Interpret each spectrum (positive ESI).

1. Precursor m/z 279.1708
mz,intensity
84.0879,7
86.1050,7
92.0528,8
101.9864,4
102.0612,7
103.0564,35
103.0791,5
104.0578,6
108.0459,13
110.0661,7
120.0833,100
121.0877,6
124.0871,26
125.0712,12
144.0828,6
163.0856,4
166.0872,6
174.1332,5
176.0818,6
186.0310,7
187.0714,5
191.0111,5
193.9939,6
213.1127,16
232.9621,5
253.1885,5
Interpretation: Ion formula C15H23N2O3+; adduct and structure open. A better scan would help confirm this. Much of the strong signal is not assigned to this ion. Retention time: 190 s.

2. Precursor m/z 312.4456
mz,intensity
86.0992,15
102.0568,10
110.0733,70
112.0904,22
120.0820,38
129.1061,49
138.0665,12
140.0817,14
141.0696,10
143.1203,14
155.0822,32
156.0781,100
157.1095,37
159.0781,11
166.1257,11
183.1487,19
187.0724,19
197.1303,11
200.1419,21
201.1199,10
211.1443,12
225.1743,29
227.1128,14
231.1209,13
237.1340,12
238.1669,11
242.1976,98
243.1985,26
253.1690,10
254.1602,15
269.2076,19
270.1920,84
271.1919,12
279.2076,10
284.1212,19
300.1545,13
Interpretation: No confident match or formula. Retention time: 203 s.

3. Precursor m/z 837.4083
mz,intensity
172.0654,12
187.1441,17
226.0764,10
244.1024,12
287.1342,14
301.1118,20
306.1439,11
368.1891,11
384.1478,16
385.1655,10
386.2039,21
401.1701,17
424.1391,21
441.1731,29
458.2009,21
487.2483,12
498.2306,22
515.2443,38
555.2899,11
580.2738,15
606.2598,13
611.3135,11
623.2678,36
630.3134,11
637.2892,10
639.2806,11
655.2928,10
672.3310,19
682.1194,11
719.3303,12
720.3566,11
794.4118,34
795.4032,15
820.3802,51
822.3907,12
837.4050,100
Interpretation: Mass differences fit NH3 to 820.3802, C2H2O to 795.4032. Retention time: 200 s.

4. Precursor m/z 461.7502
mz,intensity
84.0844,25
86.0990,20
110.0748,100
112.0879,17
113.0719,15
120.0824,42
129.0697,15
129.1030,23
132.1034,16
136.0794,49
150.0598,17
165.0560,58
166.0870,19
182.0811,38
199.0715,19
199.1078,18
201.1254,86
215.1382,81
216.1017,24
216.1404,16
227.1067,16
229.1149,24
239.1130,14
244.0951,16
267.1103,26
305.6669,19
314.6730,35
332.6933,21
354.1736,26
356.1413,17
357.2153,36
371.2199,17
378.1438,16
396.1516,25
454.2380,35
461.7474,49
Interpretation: Low-mass fragments fit 129.1030 C6H13N2O+, 129.0697 C10H9+, 113.0719 C5H9N2O+. Retention time: 187 s.

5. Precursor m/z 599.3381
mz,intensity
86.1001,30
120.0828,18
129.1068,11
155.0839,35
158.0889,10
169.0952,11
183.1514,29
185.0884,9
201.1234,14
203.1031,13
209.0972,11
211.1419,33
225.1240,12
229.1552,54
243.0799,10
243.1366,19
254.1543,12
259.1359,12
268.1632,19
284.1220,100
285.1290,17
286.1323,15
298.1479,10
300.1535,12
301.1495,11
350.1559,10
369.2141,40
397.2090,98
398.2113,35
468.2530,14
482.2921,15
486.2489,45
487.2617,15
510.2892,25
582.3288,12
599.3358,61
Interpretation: C27H47N6O9+; most likely C27H46N6O9 as [M+H]+. No structure assigned. Retention time: 199 s.
Fragment ions: 599.3358 precursor; 510.2892 C24H40N5O7+; 487.2617 C23H39N2O9+; 486.2489 C25H34N4O6+•; 397.2090 C18H29N4O6+; 350.1559 C13H24N3O8+; 286.1323 C19H16N3+; 254.1543 C17H20NO+; 243.0799 C18H11O+; 229.1552 C11H21N2O3+; 225.1240 C11H17N2O3+; 211.1419 C9H17N5O+•; 209.0972 C15H13O+; 201.1234 C9H17N2O3+; 169.0952 C6H11N5O+•

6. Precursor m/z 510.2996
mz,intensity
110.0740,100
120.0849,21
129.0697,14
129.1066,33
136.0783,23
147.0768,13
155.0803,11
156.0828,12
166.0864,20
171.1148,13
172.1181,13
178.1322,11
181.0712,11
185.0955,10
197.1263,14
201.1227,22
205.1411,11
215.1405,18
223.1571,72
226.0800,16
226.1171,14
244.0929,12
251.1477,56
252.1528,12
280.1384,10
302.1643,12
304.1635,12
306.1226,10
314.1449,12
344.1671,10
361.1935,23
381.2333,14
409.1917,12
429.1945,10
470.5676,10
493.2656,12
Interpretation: C23H40N7O6+; most likely C23H39N7O6 as [M+H]+. No structure assigned. A better scan would help confirm this. Retention time: 187 s.
Fragment ions: 361.1935 C14H27N5O6+•; 344.1671 C12H22N7O5+; 314.1449 C12H20N5O5+; 302.1643 C20H20N3+; 215.1405 C10H19N2O3+; 205.1411 C6H17N6O2+; 201.1227 C9H17N2O3+; 197.1263 C8H15N5O+•; 185.0955 C13H13O+; 172.1181 C6H14N5O+; 166.0864 C9H12NO2+; 155.0803 C5H9N5O+•; 147.0768 C5H11N2O3+; 129.0697 C10H9+

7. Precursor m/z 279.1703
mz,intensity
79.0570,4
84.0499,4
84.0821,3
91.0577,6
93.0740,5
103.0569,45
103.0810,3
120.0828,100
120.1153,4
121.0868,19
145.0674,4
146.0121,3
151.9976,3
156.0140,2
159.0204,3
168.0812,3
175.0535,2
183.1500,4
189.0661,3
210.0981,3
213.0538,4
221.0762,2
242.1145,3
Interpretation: Ion formula C15H23N2O3+; adduct and structure open. A better scan would help confirm this. Much of the strong signal is not assigned to this ion. Retention time: 201 s.

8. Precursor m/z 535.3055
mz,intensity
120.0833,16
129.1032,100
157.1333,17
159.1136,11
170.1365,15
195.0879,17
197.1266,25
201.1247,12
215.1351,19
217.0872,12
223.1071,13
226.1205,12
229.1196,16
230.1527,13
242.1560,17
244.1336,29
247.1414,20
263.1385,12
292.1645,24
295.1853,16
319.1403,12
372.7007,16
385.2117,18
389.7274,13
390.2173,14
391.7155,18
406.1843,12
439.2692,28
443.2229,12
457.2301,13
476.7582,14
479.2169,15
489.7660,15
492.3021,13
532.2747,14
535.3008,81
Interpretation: Mass differences fit HNCO to 492.3021. Low-mass fragments fit 129.1032 C6H13N2O+. Retention time: 195 s.

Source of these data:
Source: Homo sapiens
Acquired on: maXis
Clinical group: cystic fibrosis
Material: sputum
Extract: ethyl acetate and methanol
Method: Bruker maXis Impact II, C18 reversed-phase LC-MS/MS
Dataset: Longitudinal CF Sputum Samples
